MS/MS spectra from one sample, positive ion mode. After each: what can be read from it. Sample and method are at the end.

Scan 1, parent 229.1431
83.110 5
101.141 2
111.106 7
129.065 37
141.125 5
145.007 4
147.094 46
171.109 3
183.093 2
185.013 6
193.193 13
197.073 4
199.076 7
211.135 100 C12H19O3+
Which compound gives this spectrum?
Tentative composition C12H21O4+. This scan alone may not settle the call. It comes off at 8.4 min.

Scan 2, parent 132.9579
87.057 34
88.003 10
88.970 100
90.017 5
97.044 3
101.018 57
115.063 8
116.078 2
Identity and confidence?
Reads as inorganic or metal-containing ion. This scan alone may not settle the call. It comes off at 8.4 min.

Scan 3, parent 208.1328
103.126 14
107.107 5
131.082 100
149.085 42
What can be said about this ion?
Tentative composition C12H18NO2+. This scan alone may not settle the call. Some main peaks are unassigned, so the spectrum may be mixed. It comes off at 8.4 min.

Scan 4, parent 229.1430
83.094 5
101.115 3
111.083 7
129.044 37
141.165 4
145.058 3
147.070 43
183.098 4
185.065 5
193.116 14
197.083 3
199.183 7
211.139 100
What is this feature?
Composition C12H21O4+; not identified further. This scan alone may not settle the call. Some main peaks are unassigned, so the spectrum may be mixed. It comes off at 8.4 min.

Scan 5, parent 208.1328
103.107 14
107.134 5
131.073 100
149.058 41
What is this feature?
Tentative composition C12H18NO2+. This scan alone may not settle the call. It comes off at 8.4 min.

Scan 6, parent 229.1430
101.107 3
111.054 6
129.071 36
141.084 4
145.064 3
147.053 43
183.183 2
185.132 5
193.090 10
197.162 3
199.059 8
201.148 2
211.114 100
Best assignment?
Tentative composition C12H21O4+. This scan alone may not settle the call. Some main peaks are unassigned, so the spectrum may be mixed. It comes off at 8.4 min.

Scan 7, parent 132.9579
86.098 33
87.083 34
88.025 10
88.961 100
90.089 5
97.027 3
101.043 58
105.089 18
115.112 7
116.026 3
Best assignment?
Reads as inorganic or metal-containing ion. This scan alone may not settle the call. It comes off at 8.4 min.

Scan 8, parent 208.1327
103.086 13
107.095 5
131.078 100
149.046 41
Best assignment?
Tentative composition C12H18NO2+. This scan alone may not settle the call. Some main peaks are unassigned, so the spectrum may be mixed. It comes off at 8.4 min.

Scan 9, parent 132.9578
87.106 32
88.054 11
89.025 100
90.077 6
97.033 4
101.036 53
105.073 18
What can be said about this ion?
Reads as inorganic or metal-containing ion. This scan alone may not settle the call. It comes off at 8.4 min.

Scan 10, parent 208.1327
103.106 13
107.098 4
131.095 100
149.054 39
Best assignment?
Tentative composition C12H18NO2+. This scan alone may not settle the call. It comes off at 8.4 min.

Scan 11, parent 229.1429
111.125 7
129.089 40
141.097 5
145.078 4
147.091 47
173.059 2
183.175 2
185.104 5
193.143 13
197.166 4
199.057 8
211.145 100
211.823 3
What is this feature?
Tentative composition C12H21O4+. This scan alone may not settle the call. Some main peaks are unassigned, so the spectrum may be mixed. It comes off at 8.4 min.

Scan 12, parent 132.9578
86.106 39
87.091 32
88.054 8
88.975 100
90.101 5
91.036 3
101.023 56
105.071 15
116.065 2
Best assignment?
Reads as inorganic or metal-containing ion. This scan alone may not settle the call. It comes off at 8.4 min.

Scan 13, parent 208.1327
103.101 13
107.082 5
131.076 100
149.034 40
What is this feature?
Tentative composition C12H18NO2+. This scan alone may not settle the call. Some main peaks are unassigned, so the spectrum may be mixed. It comes off at 8.5 min.

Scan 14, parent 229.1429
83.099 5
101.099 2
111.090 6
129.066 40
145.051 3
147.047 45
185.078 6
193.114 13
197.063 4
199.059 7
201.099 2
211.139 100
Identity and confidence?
Tentative composition C12H21O4+. This scan alone may not settle the call. Some main peaks are unassigned, so the spectrum may be mixed. It comes off at 8.5 min.

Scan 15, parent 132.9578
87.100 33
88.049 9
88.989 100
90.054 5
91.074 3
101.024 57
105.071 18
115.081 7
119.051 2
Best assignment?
Reads as inorganic or metal-containing ion. This scan alone may not settle the call. It comes off at 8.5 min.

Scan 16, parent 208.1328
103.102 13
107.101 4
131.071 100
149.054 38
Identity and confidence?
Tentative composition C12H18NO2+. Some main peaks are unassigned, so the spectrum may be mixed. It comes off at 8.5 min.

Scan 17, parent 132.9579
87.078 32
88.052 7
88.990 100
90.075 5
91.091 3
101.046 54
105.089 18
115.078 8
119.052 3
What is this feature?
Reads as inorganic or metal-containing ion. This scan alone may not settle the call. It comes off at 8.5 min.

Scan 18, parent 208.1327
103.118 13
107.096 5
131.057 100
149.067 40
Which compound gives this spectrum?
Tentative composition C12H18NO2+. This scan alone may not settle the call. Some main peaks are unassigned, so the spectrum may be mixed. It comes off at 8.5 min.

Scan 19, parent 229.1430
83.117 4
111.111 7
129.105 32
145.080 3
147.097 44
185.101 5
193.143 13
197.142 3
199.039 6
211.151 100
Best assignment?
Tentative composition C12H21O4+. This scan alone may not settle the call. Some main peaks are unassigned, so the spectrum may be mixed. It comes off at 8.5 min.

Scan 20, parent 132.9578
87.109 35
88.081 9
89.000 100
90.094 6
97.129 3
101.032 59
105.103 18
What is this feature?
Reads as inorganic or metal-containing ion. This scan alone may not settle the call. It comes off at 8.5 min.

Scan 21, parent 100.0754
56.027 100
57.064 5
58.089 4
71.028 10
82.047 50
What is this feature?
Tentative composition C5H10NO+. Some main peaks are unassigned, so the spectrum may be mixed. It comes off at 8.5 min.

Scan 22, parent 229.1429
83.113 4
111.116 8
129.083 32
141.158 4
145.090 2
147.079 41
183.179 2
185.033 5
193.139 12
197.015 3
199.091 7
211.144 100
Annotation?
Tentative composition C12H21O4+. This scan alone may not settle the call. Some main peaks are unassigned, so the spectrum may be mixed. It comes off at 8.5 min.

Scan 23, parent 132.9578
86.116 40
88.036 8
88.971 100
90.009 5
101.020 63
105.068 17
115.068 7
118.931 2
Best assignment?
Reads as inorganic or metal-containing ion. This scan alone may not settle the call. It comes off at 8.5 min.

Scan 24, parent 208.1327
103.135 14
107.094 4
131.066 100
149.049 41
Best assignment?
Tentative composition C12H18NO2+. Some main peaks are unassigned, so the spectrum may be mixed. It comes off at 8.5 min.

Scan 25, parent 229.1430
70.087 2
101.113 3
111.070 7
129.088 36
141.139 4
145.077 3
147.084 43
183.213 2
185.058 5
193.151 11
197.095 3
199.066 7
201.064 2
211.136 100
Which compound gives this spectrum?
Tentative composition C12H21O4+. It comes off at 8.5 min.

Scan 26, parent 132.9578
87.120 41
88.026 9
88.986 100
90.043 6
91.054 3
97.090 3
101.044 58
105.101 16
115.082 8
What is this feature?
Reads as inorganic or metal-containing ion. This scan alone may not settle the call. It comes off at 8.5 min.

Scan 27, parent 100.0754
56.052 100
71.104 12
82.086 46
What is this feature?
Tentative composition C5H10NO+. Some main peaks are unassigned, so the spectrum may be mixed. It comes off at 8.5 min.

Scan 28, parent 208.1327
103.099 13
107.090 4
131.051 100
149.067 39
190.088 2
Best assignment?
Tentative composition C12H18NO2+. This scan alone may not settle the call. Some main peaks are unassigned, so the spectrum may be mixed. It comes off at 8.5 min.

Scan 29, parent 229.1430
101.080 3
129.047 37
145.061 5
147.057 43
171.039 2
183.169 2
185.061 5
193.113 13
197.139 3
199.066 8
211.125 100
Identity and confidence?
Tentative composition C12H21O4+. This scan alone may not settle the call. Some main peaks are unassigned, so the spectrum may be mixed. It comes off at 8.5 min.

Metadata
Source: Homo sapiens
Acquired on: LTQ Orbitrap Velos (Thermo Scientific)
Material: maternal plasma
Study: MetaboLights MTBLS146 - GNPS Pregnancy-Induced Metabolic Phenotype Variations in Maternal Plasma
Tags: Homo sapiens
Repository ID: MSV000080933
